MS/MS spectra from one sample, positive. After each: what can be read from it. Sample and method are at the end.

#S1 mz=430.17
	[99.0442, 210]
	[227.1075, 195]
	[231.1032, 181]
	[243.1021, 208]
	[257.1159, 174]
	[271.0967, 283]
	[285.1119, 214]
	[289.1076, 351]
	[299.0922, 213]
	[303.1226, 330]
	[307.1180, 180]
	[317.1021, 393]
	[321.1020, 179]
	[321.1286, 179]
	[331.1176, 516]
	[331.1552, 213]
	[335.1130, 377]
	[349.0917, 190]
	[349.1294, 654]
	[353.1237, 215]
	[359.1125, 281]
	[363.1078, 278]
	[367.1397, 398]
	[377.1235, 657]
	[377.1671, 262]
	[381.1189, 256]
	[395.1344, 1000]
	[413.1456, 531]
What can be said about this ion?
Fragments with one fitting formula: 99.0442 C5H7O2+. No confident formula. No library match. It comes off at 236 s.

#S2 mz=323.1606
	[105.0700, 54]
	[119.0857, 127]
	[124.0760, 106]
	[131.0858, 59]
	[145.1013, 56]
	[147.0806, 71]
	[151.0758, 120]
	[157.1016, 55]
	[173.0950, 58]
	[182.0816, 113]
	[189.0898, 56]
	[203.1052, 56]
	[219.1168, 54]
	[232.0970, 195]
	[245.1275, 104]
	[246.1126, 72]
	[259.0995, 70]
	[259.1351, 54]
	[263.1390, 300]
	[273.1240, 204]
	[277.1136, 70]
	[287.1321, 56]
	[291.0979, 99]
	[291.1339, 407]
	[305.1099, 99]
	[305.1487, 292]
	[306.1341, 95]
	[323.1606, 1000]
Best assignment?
Fragments with one fitting formula: 157.1016 C12H13+, 151.0758 C9H11O2+, 145.1013 C11H13+, 131.0858 C10H11+, 124.0760 C7H10NO+, 119.0857 C9H11+, 105.0700 C8H9+. No confident formula. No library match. It comes off at 233 s.

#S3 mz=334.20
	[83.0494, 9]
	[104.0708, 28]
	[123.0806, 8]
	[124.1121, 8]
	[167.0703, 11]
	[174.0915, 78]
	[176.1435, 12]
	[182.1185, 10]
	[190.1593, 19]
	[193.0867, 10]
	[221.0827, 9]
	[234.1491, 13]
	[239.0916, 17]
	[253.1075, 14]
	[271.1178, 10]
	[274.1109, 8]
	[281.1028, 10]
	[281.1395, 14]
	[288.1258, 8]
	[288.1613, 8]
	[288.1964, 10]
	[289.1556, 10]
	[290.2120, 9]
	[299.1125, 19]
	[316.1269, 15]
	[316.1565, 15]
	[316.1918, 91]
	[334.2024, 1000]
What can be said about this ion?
Fragments with one fitting formula: 124.1121 C8H14N+, 123.0806 C8H11O+, 104.0708 C4H10NO2+, 83.0494 C5H7O+. No confident formula. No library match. It comes off at 240 s.

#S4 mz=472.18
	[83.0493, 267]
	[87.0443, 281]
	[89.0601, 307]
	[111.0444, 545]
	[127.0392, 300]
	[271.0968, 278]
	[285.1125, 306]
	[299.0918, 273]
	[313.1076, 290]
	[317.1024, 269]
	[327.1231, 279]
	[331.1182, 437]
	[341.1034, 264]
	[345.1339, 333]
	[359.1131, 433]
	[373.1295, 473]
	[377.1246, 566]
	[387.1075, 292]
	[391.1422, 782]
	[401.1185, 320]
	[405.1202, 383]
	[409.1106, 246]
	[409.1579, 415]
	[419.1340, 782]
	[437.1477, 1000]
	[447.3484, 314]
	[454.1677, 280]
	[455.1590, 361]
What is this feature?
Fragments with one fitting formula: 127.0392 C6H7O3+, 111.0444 C6H7O2+, 89.0601 C4H9O2+, 87.0443 C4H7O2+, 83.0493 C5H7O+. Often a marker: 89.0601 (polyethylene glycol unit); isomers are possible. No confident formula. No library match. It comes off at 238 s.

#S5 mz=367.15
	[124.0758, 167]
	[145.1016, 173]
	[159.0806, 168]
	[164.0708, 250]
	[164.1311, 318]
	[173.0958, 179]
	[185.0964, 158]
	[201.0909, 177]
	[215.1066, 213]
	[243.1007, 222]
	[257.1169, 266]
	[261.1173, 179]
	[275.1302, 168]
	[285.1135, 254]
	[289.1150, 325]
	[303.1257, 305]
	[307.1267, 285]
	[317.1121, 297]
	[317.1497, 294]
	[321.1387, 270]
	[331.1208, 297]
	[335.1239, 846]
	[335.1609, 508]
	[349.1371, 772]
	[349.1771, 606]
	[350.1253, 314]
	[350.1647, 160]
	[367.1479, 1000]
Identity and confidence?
Fragments with one fitting formula: 145.1016 C11H13+, 124.0758 C7H10NO+. No confident formula. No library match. It comes off at 234 s.

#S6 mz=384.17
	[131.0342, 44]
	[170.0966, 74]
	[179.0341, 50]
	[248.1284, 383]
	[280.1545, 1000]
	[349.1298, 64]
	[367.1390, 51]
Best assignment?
Reads as calcium adduct ion (CaC17H30NO6+). Estimated probability 0.63. It comes off at 237 s.

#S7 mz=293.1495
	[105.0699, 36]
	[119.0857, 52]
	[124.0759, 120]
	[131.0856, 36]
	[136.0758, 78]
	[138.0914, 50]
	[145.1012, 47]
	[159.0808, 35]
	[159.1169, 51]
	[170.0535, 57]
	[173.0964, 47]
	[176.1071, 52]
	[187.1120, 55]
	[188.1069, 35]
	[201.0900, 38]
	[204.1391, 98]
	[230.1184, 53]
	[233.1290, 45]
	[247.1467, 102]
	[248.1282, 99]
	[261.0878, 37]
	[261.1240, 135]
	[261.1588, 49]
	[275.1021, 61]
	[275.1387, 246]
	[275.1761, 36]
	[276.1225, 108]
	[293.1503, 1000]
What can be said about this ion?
Fragments with one fitting formula: 159.1169 C12H15+, 145.1012 C11H13+, 138.0914 C8H12NO+, 136.0758 C8H10NO+, 131.0856 C10H11+, 124.0759 C7H10NO+, 119.0857 C9H11+, 105.0699 C8H9+. Often a marker: 136.0758 (tyrosine immonium); isomers are possible. No confident formula. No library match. It comes off at 241 s.

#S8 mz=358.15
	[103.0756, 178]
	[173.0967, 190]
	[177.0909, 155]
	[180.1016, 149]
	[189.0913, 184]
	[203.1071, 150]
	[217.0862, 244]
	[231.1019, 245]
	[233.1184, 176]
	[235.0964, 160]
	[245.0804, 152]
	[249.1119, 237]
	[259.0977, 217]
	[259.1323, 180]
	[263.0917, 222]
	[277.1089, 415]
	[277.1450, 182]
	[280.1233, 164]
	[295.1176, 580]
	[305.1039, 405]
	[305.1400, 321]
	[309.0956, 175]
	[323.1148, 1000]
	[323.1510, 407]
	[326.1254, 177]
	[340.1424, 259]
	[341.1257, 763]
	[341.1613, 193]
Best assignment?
Fragments with one fitting formula: 103.0756 C5H11O2+. No confident formula. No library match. It comes off at 239 s.

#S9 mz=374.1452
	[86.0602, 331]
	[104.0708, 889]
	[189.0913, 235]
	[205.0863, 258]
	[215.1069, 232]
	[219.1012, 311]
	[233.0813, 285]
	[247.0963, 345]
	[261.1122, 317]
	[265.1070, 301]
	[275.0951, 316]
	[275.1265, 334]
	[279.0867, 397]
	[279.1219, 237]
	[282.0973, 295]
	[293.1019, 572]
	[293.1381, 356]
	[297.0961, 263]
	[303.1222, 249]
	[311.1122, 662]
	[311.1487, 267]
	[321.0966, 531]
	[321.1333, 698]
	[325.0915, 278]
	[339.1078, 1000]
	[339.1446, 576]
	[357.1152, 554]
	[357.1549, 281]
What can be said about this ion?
Fragments with one fitting formula: 104.0708 C4H10NO2+, 86.0602 C4H8NO+. No confident formula. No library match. It comes off at 236 s.

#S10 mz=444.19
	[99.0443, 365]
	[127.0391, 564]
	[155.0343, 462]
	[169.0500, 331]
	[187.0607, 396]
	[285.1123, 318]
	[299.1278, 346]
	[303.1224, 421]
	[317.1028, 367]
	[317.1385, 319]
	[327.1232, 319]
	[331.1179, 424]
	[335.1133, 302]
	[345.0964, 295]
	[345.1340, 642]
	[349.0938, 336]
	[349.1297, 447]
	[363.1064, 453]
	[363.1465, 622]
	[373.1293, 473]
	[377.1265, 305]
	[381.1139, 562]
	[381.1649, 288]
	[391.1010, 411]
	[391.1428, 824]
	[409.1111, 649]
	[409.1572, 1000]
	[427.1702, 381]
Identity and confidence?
Fragments with one fitting formula: 169.0500 C8H9O4+, 155.0343 C7H7O4+, 127.0391 C6H7O3+, 99.0443 C5H7O2+. No confident formula. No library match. It comes off at 236 s.

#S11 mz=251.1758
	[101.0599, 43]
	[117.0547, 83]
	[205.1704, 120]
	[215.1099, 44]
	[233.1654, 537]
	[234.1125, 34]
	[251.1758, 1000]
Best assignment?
Fragments with one fitting formula: 101.0599 C5H9O2+. No confident formula. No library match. It comes off at 241 s.

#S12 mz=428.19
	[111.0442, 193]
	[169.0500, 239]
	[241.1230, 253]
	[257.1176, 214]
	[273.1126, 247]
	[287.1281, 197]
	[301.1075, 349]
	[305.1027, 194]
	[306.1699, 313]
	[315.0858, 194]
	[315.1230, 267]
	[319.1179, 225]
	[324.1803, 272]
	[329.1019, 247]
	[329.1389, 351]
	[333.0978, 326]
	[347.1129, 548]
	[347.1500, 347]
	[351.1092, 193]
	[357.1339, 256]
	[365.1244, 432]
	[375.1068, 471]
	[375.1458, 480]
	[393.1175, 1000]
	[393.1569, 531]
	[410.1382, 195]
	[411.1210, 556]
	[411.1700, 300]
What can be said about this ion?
Fragments with one fitting formula: 169.0500 C8H9O4+, 111.0442 C6H7O2+. No confident formula. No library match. It comes off at 237 s.

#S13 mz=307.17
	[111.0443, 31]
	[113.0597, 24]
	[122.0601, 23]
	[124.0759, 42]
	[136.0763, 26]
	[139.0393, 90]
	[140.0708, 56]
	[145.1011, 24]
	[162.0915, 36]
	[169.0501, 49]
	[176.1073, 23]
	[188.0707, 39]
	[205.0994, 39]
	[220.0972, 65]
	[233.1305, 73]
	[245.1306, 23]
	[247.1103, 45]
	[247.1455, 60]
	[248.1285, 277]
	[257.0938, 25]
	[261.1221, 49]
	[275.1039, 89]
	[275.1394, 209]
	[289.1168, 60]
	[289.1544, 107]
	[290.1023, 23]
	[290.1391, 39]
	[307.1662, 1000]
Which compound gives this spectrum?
Fragments with one fitting formula: 145.1011 C11H13+, 113.0597 C6H9O2+, 111.0443 C6H7O2+. No confident formula. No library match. It comes off at 236 s.

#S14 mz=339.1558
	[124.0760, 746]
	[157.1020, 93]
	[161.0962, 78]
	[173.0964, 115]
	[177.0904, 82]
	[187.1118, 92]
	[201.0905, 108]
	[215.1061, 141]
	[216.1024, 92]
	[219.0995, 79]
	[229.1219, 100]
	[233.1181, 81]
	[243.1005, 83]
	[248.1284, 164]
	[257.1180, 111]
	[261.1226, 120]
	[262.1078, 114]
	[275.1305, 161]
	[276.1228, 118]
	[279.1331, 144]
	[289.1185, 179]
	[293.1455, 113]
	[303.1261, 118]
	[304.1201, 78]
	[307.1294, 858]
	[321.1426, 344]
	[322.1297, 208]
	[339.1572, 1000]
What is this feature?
Fragments with one fitting formula: 124.0760 C7H10NO+. No confident formula. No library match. It comes off at 239 s.

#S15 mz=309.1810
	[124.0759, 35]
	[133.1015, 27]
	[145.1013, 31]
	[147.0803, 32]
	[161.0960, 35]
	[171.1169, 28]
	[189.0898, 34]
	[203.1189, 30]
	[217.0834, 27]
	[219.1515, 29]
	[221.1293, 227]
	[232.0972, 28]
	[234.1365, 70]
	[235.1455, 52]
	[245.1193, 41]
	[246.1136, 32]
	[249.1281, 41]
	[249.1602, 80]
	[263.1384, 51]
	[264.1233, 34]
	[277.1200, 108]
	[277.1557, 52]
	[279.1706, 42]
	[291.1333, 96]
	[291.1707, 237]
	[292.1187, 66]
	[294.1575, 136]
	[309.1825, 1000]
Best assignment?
Fragments with one fitting formula: 171.1169 C13H15+, 161.0960 C11H13O+, 147.0803 C10H11O+, 145.1013 C11H13+, 133.1015 C10H13+, 124.0759 C7H10NO+. No confident formula. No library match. It comes off at 235 s.

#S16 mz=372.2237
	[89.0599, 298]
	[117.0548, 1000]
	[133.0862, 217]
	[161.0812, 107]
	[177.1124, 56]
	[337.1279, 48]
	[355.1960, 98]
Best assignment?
Fragments with one fitting formula: 161.0812 C7H13O4+, 133.0862 C6H13O3+, 117.0548 C5H9O3+, 89.0599 C4H9O2+. Often a marker: 133.0862 (polyethylene glycol unit), 89.0599 (polyethylene glycol unit); isomers are possible. No confident formula. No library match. It comes off at 242 s.

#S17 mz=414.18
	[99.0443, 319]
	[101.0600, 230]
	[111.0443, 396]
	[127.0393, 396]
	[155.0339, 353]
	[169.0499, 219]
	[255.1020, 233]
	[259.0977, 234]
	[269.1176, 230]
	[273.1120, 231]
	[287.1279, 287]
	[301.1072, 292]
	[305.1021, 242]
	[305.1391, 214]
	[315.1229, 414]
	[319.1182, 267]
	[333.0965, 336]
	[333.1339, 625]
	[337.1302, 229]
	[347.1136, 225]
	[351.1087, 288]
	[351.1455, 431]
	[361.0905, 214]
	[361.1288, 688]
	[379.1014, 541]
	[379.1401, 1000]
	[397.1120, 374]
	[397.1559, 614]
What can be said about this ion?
Reads as metal adduct ion. Estimated probability 0.74. It comes off at 232 s.

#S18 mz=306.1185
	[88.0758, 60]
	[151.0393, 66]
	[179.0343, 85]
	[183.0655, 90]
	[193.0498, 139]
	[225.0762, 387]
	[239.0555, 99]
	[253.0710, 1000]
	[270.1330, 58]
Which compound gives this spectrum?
Fragments with one fitting formula: 88.0758 C4H10NO+. No confident formula. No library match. It comes off at 243 s.

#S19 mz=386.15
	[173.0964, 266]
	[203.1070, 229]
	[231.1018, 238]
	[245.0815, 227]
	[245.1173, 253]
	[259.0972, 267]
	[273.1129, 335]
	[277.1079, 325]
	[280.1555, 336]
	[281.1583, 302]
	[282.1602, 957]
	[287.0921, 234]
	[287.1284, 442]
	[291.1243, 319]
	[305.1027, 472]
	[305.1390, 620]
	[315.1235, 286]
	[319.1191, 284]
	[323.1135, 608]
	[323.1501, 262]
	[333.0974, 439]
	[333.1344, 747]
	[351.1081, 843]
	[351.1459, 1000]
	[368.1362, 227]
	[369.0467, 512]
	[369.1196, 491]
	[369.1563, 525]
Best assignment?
Reads as calcium adduct ion (CaC16H28NO7+). Estimated probability 0.67. It comes off at 239 s.

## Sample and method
Source given for the study: environmental samples
Acquired on: Q Exactive
Preparation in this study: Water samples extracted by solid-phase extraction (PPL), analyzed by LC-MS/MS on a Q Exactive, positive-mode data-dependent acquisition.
Setting: coral reef, Moorea
Material: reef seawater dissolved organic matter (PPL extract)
Extract: solid-phase extraction (PPL)
Study: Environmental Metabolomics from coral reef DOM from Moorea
